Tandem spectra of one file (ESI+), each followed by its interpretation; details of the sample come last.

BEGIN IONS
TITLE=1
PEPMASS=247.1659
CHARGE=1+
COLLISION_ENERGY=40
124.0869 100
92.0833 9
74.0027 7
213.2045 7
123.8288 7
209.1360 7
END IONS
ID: Ion formula probably C12H19N6+. A better scan would help confirm this. tR 558 s.
Fragment ions: 124.0869: C6H10N3+

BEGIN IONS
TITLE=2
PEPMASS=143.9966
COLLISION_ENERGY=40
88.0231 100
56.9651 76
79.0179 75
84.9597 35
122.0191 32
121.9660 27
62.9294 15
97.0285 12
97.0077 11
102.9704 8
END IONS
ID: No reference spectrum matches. No formula scored well. tR 559 s.

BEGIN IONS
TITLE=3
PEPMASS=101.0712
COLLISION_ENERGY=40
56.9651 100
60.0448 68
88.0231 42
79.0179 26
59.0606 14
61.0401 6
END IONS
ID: Ion formula probably C4H9N2O+. Another ion of the same compound would help confirm this. Much of the strong signal is not assigned to this ion. The spectrum may be mixed. tR 559 s.

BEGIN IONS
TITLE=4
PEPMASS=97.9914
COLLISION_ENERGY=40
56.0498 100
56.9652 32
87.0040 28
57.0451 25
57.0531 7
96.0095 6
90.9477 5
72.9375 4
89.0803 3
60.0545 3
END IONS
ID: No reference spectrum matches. No formula scored well. The spectrum may be mixed. tR 559 s.

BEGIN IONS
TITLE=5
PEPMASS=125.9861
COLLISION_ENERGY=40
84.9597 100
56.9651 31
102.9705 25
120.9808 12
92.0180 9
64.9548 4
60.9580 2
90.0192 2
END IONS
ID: Reads as inorganic or metal-containing ion. tR 560 s.

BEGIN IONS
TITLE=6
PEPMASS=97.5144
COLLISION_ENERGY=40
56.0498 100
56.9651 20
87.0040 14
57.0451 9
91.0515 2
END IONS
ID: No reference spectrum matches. No formula scored well. The spectrum may be mixed. tR 560 s.

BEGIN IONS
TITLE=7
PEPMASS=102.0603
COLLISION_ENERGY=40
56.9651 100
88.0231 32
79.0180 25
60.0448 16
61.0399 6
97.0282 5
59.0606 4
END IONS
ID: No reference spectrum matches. No formula scored well. tR 560 s.

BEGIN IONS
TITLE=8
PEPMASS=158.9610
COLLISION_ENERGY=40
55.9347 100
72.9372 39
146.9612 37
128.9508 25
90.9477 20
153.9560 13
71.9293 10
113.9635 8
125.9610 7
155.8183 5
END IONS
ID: Reads as inorganic or metal-containing ion. tR 563 s.

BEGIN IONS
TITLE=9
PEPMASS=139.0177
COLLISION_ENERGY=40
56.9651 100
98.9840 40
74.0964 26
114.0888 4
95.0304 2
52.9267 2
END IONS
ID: Reads as inorganic or metal-containing ion. tR 563 s.

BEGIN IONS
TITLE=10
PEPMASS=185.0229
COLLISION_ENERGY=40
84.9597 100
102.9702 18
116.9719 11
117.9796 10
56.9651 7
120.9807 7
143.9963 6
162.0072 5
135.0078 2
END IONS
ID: Likely calcium adduct ion: CaC5H9N2O3+. The spectrum may be mixed. tR 564 s.

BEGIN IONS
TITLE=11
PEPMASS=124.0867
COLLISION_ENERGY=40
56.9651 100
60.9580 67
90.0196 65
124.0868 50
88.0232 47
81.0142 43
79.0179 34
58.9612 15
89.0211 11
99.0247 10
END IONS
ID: Ion formula probably C6H10N3+. Another ion of the same compound would help confirm this. Much of the strong signal is not assigned to this ion. tR 565 s.

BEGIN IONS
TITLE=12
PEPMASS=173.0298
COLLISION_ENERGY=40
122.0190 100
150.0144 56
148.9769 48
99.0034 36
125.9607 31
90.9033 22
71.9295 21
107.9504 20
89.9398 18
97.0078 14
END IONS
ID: Reads as inorganic or metal-containing ion. A better scan would help confirm this. tR 565 s.

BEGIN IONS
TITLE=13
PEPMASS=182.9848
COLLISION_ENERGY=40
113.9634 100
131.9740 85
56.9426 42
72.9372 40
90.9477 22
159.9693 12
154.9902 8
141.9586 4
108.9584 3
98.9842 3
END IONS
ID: Reads as inorganic or metal-containing ion. tR 565 s.

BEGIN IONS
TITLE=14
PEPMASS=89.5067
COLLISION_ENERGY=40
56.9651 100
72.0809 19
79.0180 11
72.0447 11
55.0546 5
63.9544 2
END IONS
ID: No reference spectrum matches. No formula scored well. tR 566 s.

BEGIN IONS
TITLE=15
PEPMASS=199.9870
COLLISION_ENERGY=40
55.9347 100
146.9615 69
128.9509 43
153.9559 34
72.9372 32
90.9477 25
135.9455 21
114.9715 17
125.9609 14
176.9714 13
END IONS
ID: Reads as inorganic or metal-containing ion. tR 566 s.

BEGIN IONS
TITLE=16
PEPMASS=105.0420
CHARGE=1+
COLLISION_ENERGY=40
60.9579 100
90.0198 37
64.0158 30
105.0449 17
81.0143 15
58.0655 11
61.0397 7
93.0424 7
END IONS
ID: Composition C4H6N2Na+; not identified further. Another ion of the same compound would help confirm this. Much of the strong signal is not assigned to this ion. tR 566 s.

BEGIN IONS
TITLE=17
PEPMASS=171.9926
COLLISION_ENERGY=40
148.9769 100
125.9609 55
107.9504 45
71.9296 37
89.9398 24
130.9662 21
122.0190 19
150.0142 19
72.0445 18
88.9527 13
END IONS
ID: Reads as inorganic or metal-containing ion. tR 566 s.

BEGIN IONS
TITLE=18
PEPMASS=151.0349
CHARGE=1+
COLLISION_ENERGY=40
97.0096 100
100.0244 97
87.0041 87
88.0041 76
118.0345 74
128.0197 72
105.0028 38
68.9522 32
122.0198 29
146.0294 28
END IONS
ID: Likely magnesium adduct ion: MgC5H7N2O2+. A better scan would help confirm this. tR 568 s.

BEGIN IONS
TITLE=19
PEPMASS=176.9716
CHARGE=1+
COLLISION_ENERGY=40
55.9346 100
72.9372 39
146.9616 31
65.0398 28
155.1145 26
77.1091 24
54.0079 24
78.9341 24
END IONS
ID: Reads as inorganic or metal-containing ion. A better scan would help confirm this. tR 568 s.

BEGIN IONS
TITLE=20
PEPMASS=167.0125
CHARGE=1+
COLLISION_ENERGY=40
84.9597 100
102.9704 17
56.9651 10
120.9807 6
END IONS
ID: Reads as inorganic or metal-containing ion. tR 569 s.

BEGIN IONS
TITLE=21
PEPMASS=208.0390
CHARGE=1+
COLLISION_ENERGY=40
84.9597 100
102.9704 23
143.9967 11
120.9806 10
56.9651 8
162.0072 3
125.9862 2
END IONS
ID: Reads as inorganic or metal-containing ion. tR 569 s.

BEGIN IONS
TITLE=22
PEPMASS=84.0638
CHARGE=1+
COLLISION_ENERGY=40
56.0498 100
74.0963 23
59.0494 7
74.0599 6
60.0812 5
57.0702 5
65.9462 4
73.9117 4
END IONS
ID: Likely formula C4H6N2 ([M+H]+, ion C4H7N2+). What was isolated is the M+1 isotope of that ion. The spectrum may be mixed. tR 569 s.

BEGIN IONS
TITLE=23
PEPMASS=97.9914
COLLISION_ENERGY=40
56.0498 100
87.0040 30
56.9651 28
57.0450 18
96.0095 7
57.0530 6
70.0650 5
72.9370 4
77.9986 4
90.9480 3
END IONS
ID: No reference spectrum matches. No formula scored well. The spectrum may be mixed. tR 570 s.

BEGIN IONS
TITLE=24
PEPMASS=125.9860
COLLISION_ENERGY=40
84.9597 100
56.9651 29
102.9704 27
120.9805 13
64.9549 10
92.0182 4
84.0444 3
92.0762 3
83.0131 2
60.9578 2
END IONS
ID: Reads as inorganic or metal-containing ion. tR 571 s.

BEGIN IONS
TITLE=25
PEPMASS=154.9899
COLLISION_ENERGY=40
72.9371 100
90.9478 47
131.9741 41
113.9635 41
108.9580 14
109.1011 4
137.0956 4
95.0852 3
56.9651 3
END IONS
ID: Reads as inorganic or metal-containing ion. tR 571 s.

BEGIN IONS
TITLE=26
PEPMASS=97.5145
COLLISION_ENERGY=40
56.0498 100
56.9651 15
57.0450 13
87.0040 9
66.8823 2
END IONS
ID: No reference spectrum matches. No formula scored well. The spectrum may be mixed. tR 571 s.

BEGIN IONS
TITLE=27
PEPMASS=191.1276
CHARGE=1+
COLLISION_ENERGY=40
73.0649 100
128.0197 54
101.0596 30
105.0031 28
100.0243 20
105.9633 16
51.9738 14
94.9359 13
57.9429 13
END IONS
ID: Likely formula C9H18O4 ([M+H]+, ion C9H19O4+). Much of the strong signal is not assigned to this ion. tR 572 s.

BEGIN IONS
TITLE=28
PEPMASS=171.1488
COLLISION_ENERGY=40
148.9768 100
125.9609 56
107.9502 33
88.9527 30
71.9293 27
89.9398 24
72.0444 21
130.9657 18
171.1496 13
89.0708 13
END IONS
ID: Ion formula probably C9H19N2O+. Much of the strong signal is not assigned to this ion. tR 572 s.

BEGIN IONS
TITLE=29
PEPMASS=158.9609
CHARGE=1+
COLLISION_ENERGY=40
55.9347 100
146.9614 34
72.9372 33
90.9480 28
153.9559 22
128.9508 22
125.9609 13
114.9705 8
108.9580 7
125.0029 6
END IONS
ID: Reads as inorganic or metal-containing ion. tR 574 s.

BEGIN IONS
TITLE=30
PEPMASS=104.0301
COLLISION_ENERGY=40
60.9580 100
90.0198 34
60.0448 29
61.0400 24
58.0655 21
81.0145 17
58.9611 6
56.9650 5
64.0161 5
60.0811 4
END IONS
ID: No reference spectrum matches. No formula scored well. tR 574 s.

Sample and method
Sample origin: Canis lupus familiaris
MS platform: Thermo Q Exactive Orbitrap
This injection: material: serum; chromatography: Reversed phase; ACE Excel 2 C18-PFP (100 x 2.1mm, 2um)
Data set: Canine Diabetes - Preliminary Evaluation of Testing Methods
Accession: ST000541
